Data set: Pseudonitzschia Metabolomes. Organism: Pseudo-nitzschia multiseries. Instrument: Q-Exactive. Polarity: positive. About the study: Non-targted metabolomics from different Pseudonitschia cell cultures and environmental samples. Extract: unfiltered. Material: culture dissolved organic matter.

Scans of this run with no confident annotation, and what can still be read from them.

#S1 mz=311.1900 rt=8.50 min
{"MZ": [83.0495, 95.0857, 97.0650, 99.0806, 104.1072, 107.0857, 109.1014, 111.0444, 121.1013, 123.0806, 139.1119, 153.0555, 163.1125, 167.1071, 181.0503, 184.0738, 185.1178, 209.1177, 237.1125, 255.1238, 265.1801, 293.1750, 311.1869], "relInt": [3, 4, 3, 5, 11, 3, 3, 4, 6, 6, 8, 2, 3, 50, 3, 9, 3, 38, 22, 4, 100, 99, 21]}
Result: By mass alone: 139.1119 C9H15O+, 123.0806 C8H11O+, 121.1013 C9H13+, 104.1072 C5H14NO+, 99.0806 C6H11O+. No confident formula. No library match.

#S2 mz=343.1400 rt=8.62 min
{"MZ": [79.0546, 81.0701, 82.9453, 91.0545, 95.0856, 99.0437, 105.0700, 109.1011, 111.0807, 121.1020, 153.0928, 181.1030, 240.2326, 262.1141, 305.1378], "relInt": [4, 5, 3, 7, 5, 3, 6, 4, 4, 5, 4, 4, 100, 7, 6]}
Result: By mass alone: 105.0700 C8H9+, 91.0545 C7H7+. No confident formula. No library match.

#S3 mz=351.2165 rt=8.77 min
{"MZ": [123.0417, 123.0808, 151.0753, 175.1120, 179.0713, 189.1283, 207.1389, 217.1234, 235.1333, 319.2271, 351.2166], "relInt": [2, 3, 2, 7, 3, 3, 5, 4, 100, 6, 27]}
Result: Ion C20H31O5+, likely [M+H]+ of C20H30O5; structure open. (p = 0.73).
Peak assignments: m/z 175.1120 C12H15O+; m/z 207.1389 C13H19O2+; m/z 235.1333 C14H19O3+; m/z 351.2166 C20H31O5+ precursor
